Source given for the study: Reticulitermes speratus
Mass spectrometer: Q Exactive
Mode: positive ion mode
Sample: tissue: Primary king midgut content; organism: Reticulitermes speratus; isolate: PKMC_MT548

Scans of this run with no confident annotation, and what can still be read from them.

add_spectrum(title=1, rt_seconds=675, charge="1+", selected_ion_mz=441.3210, ce=30, m_z=[423.9931,215.7501,165.0925,154.9668,133.0862,121.0653,90.9775,89.0603,85.1018,71.0862], height=[43.8,45.2,52.4,41.7,44.8,82.0,54.7,100.0,52.9,62.0], ion=["","","C10H13O2+","","","C8H9O+","","","C6H13+","C5H11+"])
ID: Best ion formula, uncertain: C25H45O6+. Confidence 0.74.
Ranked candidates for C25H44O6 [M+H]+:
  CCCCCCCCCc1ccc(OCCOCCOCCOCCOCCO)cc1 0.39
  none of these 0.61

add_spectrum(title=2, rt_seconds=677, charge="1+", selected_ion_mz=458.3477, ce=30, m_z=[315.1806,291.2323,247.2061,209.1178,165.0915,133.0864,121.0654,89.0606,85.1020,71.0864], height=[41.6,28.3,28.3,24.6,63.3,77.7,75.7,100.0,34.9,60.1], ion=["C16H27O6+","","C17H27O+","C12H17O3+","C10H13O2+","","C8H9O+","","C6H13+","C5H11+"])
ID: Tentatively CCCCCCCCCc1ccc(OCCOCCOCCOCCOCCO)cc1 or a related isomer (C25H44O6, [M+NH4]+). Class: Benzene and substituted derivatives. Confidence 0.51.
Ranked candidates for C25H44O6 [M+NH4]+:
  CCCCCCC(C)(C)c1ccc(OCCOCCOCCOCCOCCO)cc1 0.28
  CCCCCCCCCc1ccc(OCCOCCOCCOCCOCCO)cc1 0.14
  none of these 0.58

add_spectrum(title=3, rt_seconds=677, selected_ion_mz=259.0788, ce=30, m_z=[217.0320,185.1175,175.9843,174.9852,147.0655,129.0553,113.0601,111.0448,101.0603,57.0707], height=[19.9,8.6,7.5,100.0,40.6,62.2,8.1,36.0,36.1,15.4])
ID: Ranked ion formulas (unconfirmed): C9H16NaO7+ 0.27. The spectrum may be mixed.

add_spectrum(title=4, rt_seconds=679, charge="1+", selected_ion_mz=546.4005, ce=30, m_z=[291.2322,247.2061,177.1126,165.0916,133.0864,121.0654,89.0606,85.1021,71.0864,57.0708], height=[32.9,29.5,16.5,26.2,68.0,27.5,100.0,23.1,39.5,16.3], ion=["C19H31O2+","C17H27O+","","C10H13O2+","","C8H9O+","","C6H13+","C5H11+","C4H9+"])
ID: Tentatively CCCCCCCCCc1ccc(OCCOCCOCCOCCOCCOCCOCCO)cc1 or a related isomer (C29H52O8, [M+NH4]+). Class: Benzene and substituted derivatives. Confidence 0.52.
Ranked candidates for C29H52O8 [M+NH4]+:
  CCCCCCCCCc1ccc(OCCOCCOCCOCCOCCOCCOCCO)cc1 0.22
  CCCCCCC(C)(C)c1ccc(OCCOCCOCCOCCOCCOCCOCCO)cc1 0.18
  none of these 0.60

add_spectrum(title=5, rt_seconds=681, charge="1+", selected_ion_mz=397.2947, ce=30, m_z=[271.1534,165.0918,149.0239,133.0868,121.0654,90.9777,89.0607,85.1019,71.0863,68.0461], height=[39.7,35.9,39.5,48.0,100.0,42.3,50.7,52.4,59.0,25.9], ion=["","C10H13O2+","C8H5O3+","","C8H9O+","","","C6H13+","C5H11+",""])
ID: Tentatively nonoxynol 4, CCCCCCCCCc1ccc(OCCOCCOCCOCCO)cc1 or a related isomer (C23H40O5, [M+H]+). Confidence 0.50.
Ranked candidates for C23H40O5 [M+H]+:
  CCCCCCC(C)(C)c1ccc(OCCOCCOCCOCCO)cc1 0.17
  nonoxynol 4, CCCCCCCCCc1ccc(OCCOCCOCCOCCO)cc1 0.15
  none of these 0.68

add_spectrum(title=6, rt_seconds=685, charge="1+", selected_ion_mz=414.3215, ce=30, m_z=[272.1574,271.1542,209.1174,165.0914,133.0863,121.0652,89.0606,85.1020,71.0864,57.0708], height=[13.3,87.7,19.9,86.0,53.8,100.0,81.0,42.9,75.4,24.2], ion=["","C14H23O5+","C12H17O3+","C10H13O2+","","C8H9O+","","C6H13+","C5H11+","C4H9+"])
ID: Tentatively nonoxynol 4, CCCCCCCCCc1ccc(OCCOCCOCCOCCO)cc1 or a related isomer (C23H40O5, [M+NH4]+). Confidence 0.51.
Ranked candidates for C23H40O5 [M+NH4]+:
  CCCCCCC(C)(C)c1ccc(OCCOCCOCCOCCO)cc1 0.30
  nonoxynol 4, CCCCCCCCCc1ccc(OCCOCCOCCOCCO)cc1 0.15
  none of these 0.55

add_spectrum(title=7, rt_seconds=687, selected_ion_mz=297.2420, ce=30, m_z=[232.9272,172.9527,135.1172,121.1016,109.1017,107.0865,95.0861,93.0706,83.0862,81.0707], height=[100.0,58.9,53.7,77.1,57.2,65.3,76.9,52.2,52.7,73.7], ion=["","","C10H15+","C9H13+","C8H13+","C8H11+","C7H11+","C7H9+","C6H11+","C6H9+"])
ID: Best ion formula, uncertain: C18H33O3+. Confidence 0.84.

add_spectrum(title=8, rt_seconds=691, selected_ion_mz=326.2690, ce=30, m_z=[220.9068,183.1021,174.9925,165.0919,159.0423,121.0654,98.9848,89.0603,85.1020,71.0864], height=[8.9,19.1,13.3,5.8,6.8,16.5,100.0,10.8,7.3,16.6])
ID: Best ion formula, uncertain: C19H36NO3+. This spectrum alone may not be enough to confirm it. Some main peaks are unassigned, so the spectrum may be mixed. The spectrum may be mixed.
